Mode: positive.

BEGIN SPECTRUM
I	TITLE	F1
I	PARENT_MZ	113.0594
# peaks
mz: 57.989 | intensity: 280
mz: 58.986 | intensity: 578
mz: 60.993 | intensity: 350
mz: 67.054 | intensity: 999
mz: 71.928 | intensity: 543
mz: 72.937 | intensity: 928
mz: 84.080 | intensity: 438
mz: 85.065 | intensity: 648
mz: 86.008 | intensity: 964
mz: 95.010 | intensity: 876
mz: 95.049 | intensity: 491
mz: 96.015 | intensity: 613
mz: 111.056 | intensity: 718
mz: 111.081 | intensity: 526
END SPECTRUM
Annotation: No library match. No formula scored well. Mass differences fit H2O to 95.049, CO to 85.065, CH2O2 to 67.054. Fragments with one fitting formula: 67.054 C5H7+. Eluted at 1.5 min.

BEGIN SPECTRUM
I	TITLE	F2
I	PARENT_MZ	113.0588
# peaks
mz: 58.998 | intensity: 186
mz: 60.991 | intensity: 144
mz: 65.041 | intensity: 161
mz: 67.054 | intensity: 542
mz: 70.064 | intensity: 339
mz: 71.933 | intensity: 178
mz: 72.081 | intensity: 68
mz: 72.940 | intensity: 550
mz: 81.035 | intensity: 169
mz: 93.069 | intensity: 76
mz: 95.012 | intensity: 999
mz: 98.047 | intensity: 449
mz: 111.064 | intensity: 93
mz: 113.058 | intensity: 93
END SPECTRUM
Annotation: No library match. No formula scored well. Mass differences fit CH2O2 to 67.054. Fragments with one fitting formula: 67.054 C5H7+. Eluted at 1.5 min.

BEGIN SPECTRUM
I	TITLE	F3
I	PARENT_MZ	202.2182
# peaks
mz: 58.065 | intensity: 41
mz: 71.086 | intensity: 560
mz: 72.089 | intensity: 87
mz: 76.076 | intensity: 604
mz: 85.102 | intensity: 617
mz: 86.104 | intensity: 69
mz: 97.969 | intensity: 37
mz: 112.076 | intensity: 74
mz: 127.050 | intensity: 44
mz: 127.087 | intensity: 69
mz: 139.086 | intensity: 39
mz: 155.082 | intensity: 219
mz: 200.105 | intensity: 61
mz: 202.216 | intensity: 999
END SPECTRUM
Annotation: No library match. No formula scored well. Fragments with one fitting formula: 85.102 C6H13+, 76.076 C3H10NO+, 71.086 C5H11+, 58.065 C3H8N+. Eluted at 1.5 min.

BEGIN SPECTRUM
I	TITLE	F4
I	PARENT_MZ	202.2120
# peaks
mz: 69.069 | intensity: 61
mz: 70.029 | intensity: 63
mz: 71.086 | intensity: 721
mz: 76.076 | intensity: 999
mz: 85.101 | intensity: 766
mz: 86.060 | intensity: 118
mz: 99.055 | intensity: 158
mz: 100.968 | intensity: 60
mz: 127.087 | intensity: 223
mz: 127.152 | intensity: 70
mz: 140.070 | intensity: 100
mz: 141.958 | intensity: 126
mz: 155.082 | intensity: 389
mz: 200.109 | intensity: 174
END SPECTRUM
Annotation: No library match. No formula scored well. Eluted at 1.5 min.

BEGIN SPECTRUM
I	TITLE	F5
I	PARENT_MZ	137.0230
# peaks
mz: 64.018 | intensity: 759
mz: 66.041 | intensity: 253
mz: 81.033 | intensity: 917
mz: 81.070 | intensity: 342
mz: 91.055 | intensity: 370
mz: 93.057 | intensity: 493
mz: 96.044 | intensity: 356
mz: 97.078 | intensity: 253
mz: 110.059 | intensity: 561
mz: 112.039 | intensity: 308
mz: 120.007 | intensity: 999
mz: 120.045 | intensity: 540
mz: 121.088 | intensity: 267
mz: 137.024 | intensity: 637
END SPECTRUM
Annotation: Best ion formula, uncertain: C7H5O3+. Much of the strong signal is not assigned to this ion. Eluted at 1.1 min.

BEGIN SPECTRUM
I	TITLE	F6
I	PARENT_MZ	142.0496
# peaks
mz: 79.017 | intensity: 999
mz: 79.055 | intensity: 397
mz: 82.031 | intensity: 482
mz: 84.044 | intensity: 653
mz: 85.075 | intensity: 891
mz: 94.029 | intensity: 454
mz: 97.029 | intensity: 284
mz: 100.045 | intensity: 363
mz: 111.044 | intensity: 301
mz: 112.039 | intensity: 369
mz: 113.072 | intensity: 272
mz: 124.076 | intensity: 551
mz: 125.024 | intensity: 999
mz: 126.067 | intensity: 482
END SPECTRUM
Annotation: Composition C6H8NO3+; not identified further. Much of the strong signal is not assigned to this ion. Eluted at 1.1 min.

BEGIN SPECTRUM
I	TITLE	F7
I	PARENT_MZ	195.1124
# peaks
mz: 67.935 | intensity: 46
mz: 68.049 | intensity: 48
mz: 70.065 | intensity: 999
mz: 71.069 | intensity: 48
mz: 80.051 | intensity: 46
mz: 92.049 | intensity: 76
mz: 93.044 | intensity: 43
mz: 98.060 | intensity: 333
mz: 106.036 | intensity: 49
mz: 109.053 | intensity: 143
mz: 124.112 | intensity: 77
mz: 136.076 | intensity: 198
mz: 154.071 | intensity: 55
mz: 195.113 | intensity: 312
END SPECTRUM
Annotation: C10H15N2O2+; most likely C10H14N2O2 as [M+H]+. No structure assigned. (p = 0.83). Eluted at 1.4 min.
Chance of each structure for C10H14N2O2 [M+H]+: 29% O=C1C2CCCN2C(=O)C2CCCN12; 71% none of these
Peak formulas, by exact mass: m/z 68.049 C4H6N+ (C6H9NO2 lost); m/z 70.065 C4H8N+ (C6H7NO2 lost); m/z 92.049 C6H6N+ (C4H9NO2 lost); m/z 98.060 C5H8NO+ (C5H7NO lost); m/z 109.053 C6H7NO+•; m/z 124.112 C8H14N+ (C2HNO2 lost); m/z 136.076 C8H10NO+ (C2H5NO lost); m/z 195.113 C10H15N2O2+ precursor

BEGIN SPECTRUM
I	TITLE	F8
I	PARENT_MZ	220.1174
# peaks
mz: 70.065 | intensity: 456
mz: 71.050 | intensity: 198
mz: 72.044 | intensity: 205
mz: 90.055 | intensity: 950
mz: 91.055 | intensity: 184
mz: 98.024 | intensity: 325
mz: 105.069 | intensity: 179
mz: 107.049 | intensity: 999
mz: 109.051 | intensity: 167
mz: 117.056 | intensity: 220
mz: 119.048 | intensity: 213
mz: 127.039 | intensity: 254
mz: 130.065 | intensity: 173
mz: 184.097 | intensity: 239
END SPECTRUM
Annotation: Tentatively pantothenic acid, CC(C)(CO)C(O)C(=O)NCCC(=O)O (C9H17NO5, [M+H]+). (p = 0.57). Eluted at 1.0 min.
Chance of each structure for C9H17NO5 [M+H]+: 57% pantothenic acid, CC(C)(CO)C(O)C(=O)NCCC(=O)O; 7% Hyacinthacine c4, CC1C(O)C(O)C2C(O)C(O)C(CO)N12; 3% COC(=O)CNC(=O)C(O)C(C)(C)CO; 33% none of these
Peak formulas, by exact mass: m/z 70.065 C4H8N+ (C5H10O5 lost); m/z 71.050 C4H7O+ (C5H11NO4 lost); m/z 72.044 C3H6NO+ (C6H12O4 lost); m/z 90.055 C3H8NO2+ (C6H10O3 lost); m/z 91.055 C7H7+ (C2H11NO5 lost); m/z 98.024 C4H4NO2+ (C5H14O3 lost); m/z 105.069 C8H9+ (CH9NO5 lost); m/z 107.049 C7H7O+ (C2H11NO4 lost); m/z 119.048 C8H7O+ (CH11NO4 lost); m/z 127.039 C6H7O3+ (C3H11NO2 lost); m/z 130.065 C9H8N+ (H10O5 lost); m/z 184.097 C9H14NO3+ (2 H2O lost)

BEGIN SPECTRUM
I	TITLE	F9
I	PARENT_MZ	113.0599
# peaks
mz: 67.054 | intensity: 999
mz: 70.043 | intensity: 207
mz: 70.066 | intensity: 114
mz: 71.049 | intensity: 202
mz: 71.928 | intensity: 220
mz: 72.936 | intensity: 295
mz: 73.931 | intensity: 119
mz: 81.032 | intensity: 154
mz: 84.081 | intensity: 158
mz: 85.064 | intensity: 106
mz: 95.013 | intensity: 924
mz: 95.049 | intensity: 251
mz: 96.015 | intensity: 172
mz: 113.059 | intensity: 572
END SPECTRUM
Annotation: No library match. No formula scored well. Mass differences fit H2O to 95.049, CO to 85.064, C2H2O to 71.049, CH2O2 to 67.054. Fragments with one fitting formula: 67.054 C5H7+. Eluted at 1.6 min.

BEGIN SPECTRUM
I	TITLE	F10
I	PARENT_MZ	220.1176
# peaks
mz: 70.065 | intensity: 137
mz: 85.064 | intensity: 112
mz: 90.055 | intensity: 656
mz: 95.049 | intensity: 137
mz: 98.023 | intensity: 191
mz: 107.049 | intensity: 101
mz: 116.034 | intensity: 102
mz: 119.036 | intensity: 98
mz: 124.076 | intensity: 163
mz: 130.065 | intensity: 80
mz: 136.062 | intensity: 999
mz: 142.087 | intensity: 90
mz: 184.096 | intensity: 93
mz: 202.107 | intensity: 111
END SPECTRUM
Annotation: Composition C9H18NO5+; not identified further. (p = 1.00). Eluted at 1.1 min.
Peak formulas, by exact mass: m/z 70.065 C4H8N+ (C5H10O5 lost); m/z 90.055 C3H8NO2+ (C6H10O3 lost); m/z 95.049 C6H7O+ (C3H11NO4 lost); m/z 98.023 C4H4NO2+ (C5H14O3 lost); m/z 107.049 C7H7O+ (C2H11NO4 lost); m/z 116.034 C4H6NO3+ (C5H12O2 lost); m/z 124.076 C7H10NO+ (C2H8O4 lost); m/z 130.065 C9H8N+ (H10O5 lost); m/z 142.087 C7H12NO2+ (C2H6O3 lost); m/z 202.107 C9H16NO4+ (H2O lost)

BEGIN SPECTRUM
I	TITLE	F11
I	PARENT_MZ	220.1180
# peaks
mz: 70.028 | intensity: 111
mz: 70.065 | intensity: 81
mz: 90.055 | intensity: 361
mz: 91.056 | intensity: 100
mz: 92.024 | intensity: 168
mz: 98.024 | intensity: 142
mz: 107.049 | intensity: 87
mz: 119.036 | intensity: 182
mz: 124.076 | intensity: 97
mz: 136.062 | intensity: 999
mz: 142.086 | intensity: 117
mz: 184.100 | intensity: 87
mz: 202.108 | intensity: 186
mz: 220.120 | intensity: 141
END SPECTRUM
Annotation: Composition C9H18NO5+; not identified further. Eluted at 1.2 min.

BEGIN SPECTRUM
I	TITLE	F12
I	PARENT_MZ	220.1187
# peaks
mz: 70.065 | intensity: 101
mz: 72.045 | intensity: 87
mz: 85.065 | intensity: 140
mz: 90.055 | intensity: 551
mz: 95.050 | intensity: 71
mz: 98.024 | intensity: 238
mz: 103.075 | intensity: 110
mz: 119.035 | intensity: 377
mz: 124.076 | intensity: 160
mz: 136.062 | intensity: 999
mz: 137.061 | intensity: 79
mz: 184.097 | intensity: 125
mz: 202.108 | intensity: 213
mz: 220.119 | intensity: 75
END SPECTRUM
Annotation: Composition C9H18NO5+; not identified further. (p = 1.00). Eluted at 1.1 min.
Peak formulas, by exact mass: m/z 70.065 C4H8N+ (C5H10O5 lost); m/z 72.045 C3H6NO+ (C6H12O4 lost); m/z 85.065 C5H9O+ (C4H9NO4 lost); m/z 90.055 C3H8NO2+ (C6H10O3 lost); m/z 95.050 C6H7O+ (C3H11NO4 lost); m/z 98.024 C4H4NO2+ (C5H14O3 lost); m/z 103.075 C5H11O2+ (C4H7NO3 lost); m/z 124.076 C7H10NO+ (C2H8O4 lost); m/z 184.097 C9H14NO3+ (2 H2O lost); m/z 202.108 C9H16NO4+ (H2O lost); m/z 220.119 C9H18NO5+ precursor

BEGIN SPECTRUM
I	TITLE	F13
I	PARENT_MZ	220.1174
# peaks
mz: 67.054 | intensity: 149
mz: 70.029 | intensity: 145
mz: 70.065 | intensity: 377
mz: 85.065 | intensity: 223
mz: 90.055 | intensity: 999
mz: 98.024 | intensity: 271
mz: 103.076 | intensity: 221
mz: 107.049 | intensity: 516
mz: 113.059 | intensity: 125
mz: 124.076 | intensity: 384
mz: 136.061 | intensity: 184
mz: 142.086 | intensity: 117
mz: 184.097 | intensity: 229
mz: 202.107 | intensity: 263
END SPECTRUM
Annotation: [M+H]+ of C9H17NO5, probably pantothenic acid, CC(C)(CO)C(O)C(=O)NCCC(=O)O. (p = 0.77). Eluted at 1.0 min.
Chance of each structure for C9H17NO5 [M+H]+: 77% pantothenic acid, CC(C)(CO)C(O)C(=O)NCCC(=O)O; 5% COC(=O)CNC(=O)C(O)C(C)(C)CO; 4% 3-[(3,5-dihydroxy-3-methylpentanoyl)amino]propanoic acid, CC(O)(CCO)CC(=O)NCCC(=O)O; 14% none of these
Peak formulas, by exact mass: m/z 67.054 C5H7+ (C4H11NO5 lost); m/z 70.029 C3H4NO+ (C6H14O4 lost); m/z 70.065 C4H8N+ (C5H10O5 lost); m/z 85.065 C5H9O+ (C4H9NO4 lost); m/z 90.055 C3H8NO2+ (C6H10O3 lost); m/z 98.024 C4H4NO2+ (C5H14O3 lost); m/z 103.076 C5H11O2+ (*C(O)C(C)(C)CO); m/z 107.049 C7H7O+ (C2H11NO4 lost); m/z 113.059 C6H9O2+ (C3H9NO3 lost); m/z 124.076 C7H10NO+ (C2H8O4 lost); m/z 136.061 C4H10NO4+ (C5H8O lost); m/z 142.086 C7H12NO2+ (C2H6O3 lost); m/z 184.097 C9H14NO3+ (2 H2O lost); m/z 202.107 C9H16NO4+ (H2O lost)

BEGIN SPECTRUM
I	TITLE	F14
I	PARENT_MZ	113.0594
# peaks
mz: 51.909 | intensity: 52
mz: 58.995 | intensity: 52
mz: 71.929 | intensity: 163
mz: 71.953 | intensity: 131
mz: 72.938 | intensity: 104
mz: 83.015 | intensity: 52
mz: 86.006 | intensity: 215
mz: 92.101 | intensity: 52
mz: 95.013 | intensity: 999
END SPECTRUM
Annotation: Best ion formula, uncertain: C6H9O2+. Eluted at 1.4 min.

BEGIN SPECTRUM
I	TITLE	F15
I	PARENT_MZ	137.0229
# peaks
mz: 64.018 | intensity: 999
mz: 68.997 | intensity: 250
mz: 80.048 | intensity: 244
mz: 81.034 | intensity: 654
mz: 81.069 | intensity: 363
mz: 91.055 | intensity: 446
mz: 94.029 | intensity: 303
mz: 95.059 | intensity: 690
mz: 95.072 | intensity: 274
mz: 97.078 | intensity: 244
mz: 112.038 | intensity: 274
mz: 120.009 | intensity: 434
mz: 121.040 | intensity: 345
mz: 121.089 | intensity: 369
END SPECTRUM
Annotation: Best ion formula, uncertain: C7H5O3+. Much of the strong signal is not assigned to this ion. Eluted at 1.1 min.

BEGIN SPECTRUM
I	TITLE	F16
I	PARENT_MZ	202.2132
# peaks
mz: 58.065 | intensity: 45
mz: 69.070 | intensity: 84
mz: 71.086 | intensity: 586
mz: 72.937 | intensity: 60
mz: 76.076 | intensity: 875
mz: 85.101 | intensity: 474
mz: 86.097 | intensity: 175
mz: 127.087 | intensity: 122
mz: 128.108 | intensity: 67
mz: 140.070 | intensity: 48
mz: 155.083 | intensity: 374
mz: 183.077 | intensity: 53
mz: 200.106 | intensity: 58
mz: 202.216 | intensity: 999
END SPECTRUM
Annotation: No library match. No formula scored well. Eluted at 1.4 min.

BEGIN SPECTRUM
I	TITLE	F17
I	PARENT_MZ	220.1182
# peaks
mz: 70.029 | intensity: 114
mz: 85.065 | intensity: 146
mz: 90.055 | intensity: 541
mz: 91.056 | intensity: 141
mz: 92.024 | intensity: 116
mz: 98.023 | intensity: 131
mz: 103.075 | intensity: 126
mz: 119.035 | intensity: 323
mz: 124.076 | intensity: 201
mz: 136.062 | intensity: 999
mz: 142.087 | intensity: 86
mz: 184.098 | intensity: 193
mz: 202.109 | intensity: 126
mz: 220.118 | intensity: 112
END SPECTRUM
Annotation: Composition C9H18NO5+; not identified further. Eluted at 1.2 min.

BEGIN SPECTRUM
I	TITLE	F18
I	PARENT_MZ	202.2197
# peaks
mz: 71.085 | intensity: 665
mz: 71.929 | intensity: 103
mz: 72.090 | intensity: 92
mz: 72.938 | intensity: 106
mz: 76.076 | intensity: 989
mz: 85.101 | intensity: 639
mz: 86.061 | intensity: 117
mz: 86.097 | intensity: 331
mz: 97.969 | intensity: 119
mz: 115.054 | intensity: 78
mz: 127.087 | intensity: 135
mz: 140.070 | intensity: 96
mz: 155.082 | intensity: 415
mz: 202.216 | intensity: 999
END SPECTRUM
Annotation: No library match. No formula scored well. Eluted at 1.2 min.

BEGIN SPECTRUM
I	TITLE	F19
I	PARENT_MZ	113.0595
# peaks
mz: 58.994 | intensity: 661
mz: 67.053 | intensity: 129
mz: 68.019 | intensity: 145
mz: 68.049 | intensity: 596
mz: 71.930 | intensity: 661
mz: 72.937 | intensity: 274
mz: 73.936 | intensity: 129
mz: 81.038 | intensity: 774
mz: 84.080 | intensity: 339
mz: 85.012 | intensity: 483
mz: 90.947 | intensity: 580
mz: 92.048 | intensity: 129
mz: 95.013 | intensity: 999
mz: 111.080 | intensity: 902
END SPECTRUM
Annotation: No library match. No formula scored well. Fragments with one fitting formula: 68.049 C4H6N+. Eluted at 1.4 min.

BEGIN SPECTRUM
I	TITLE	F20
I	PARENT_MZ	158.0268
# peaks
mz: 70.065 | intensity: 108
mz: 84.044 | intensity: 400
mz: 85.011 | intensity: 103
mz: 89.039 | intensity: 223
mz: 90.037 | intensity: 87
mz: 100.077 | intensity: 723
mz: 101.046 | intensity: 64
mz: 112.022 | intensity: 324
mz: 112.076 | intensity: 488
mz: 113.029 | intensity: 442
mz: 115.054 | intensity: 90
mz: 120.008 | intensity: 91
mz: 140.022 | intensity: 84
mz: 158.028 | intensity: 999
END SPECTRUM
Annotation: C6H8NO2S+; most likely C6H7NO2S as [M+H]+. No structure assigned. Eluted at 1.1 min.

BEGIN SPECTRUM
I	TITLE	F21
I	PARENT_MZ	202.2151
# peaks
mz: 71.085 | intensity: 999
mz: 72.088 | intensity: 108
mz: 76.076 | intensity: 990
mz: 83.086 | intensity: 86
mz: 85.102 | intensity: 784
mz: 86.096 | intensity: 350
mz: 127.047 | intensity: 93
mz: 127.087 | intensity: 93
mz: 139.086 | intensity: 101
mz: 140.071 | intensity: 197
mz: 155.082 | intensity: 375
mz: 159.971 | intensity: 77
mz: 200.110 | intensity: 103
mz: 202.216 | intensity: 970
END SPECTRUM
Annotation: C12H28NO+; most likely C12H27NO as [M+H]+. No structure assigned. (p = 0.84). Eluted at 1.3 min.
Peak formulas, by exact mass: m/z 71.085 C5H11+ (C7H17NO lost); m/z 76.076 C3H10NO+ (C9H18 lost); m/z 83.086 C6H11+ (C6H17NO lost); m/z 85.102 C6H13+ (C6H15NO lost); m/z 86.096 C5H12N+ (C7H16O lost); m/z 202.216 C12H28NO+ precursor

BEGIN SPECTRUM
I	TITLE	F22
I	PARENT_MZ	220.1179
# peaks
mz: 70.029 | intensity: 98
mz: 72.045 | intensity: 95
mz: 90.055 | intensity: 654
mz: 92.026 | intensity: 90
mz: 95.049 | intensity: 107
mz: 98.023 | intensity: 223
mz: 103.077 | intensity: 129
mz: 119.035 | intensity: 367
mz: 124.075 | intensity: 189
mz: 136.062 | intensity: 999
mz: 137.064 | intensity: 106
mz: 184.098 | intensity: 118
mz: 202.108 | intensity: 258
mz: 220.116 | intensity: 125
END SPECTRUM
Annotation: Composition C9H18NO5+; not identified further. Eluted at 1.2 min.

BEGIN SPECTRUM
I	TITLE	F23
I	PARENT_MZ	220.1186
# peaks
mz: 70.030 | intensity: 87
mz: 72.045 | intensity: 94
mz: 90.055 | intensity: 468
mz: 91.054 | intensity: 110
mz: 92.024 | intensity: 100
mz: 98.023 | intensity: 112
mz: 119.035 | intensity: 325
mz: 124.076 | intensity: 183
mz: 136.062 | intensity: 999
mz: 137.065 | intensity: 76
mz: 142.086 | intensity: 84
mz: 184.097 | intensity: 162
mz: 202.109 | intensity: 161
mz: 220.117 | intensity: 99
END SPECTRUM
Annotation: Composition C9H18NO5+; not identified further. Eluted at 1.2 min.

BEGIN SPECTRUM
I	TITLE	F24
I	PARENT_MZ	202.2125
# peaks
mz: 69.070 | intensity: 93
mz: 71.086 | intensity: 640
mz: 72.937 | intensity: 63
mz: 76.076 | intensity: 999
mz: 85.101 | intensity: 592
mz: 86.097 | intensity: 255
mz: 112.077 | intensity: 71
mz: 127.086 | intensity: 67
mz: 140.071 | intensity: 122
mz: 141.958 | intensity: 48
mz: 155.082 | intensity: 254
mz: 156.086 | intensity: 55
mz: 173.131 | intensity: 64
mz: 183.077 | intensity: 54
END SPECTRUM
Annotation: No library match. No formula scored well. Eluted at 1.3 min.

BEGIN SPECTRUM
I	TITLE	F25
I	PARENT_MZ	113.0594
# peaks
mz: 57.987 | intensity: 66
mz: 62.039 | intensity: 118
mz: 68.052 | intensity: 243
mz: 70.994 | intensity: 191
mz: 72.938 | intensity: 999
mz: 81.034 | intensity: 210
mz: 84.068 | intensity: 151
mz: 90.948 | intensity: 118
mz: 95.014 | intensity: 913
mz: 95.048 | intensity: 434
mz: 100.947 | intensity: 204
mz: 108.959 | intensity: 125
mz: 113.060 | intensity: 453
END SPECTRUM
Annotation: C6H9O2+; most likely C6H8O2 as [M+H]+. No structure assigned. Eluted at 1.5 min.

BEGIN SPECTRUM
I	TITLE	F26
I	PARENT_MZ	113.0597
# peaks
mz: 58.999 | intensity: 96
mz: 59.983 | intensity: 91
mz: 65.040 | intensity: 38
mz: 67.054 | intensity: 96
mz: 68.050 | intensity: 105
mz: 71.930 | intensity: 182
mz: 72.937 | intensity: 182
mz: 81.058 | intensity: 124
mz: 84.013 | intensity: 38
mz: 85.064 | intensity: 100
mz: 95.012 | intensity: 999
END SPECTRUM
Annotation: Composition C6H9O2+; not identified further. This scan alone may not settle the call. Eluted at 1.5 min.

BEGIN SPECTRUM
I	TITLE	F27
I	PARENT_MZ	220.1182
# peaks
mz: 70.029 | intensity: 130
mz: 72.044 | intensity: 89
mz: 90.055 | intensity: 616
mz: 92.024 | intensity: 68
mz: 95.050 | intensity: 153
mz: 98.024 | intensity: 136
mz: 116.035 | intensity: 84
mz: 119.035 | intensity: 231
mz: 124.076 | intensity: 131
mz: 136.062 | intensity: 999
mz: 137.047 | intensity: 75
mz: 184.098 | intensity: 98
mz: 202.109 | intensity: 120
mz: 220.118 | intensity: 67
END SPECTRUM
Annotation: Composition C9H18NO5+; not identified further. (p = 1.00). Eluted at 1.2 min.
Peak formulas, by exact mass: m/z 70.029 C3H4NO+ (C6H14O4 lost); m/z 72.044 C3H6NO+ (C6H12O4 lost); m/z 90.055 C3H8NO2+ (C6H10O3 lost); m/z 95.050 C6H7O+ (C3H11NO4 lost); m/z 98.024 C4H4NO2+ (C5H14O3 lost); m/z 116.035 C4H6NO3+ (C5H12O2 lost); m/z 124.076 C7H10NO+ (C2H8O4 lost); m/z 202.109 C9H16NO4+ (H2O lost); m/z 220.118 C9H18NO5+ precursor

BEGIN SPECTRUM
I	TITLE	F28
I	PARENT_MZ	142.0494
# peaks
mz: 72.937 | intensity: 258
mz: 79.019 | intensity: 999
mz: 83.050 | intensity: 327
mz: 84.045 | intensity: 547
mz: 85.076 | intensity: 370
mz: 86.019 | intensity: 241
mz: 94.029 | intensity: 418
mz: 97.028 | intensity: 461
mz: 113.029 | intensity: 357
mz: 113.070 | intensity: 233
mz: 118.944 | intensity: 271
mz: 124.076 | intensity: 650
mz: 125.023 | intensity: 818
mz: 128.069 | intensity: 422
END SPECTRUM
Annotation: Composition C6H8NO3+; not identified further. Eluted at 1.1 min.

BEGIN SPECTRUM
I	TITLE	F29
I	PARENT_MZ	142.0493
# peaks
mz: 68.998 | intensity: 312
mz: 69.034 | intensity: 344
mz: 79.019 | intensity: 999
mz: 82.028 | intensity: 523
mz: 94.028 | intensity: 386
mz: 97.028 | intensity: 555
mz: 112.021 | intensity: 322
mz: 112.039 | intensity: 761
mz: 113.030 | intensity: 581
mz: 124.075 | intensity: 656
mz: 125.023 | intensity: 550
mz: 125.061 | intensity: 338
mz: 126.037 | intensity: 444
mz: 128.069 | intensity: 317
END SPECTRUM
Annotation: Composition C6H8NO3+; not identified further. Much of the strong signal is not assigned to this ion. Eluted at 1.0 min.

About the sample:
Organism or sample type: Penicillium chrysogenum
Instrument: impact II
Preparation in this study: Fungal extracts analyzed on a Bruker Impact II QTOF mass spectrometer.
Material: fungal extract
Study: Set of Amazonian fungal strains part 3
MassIVE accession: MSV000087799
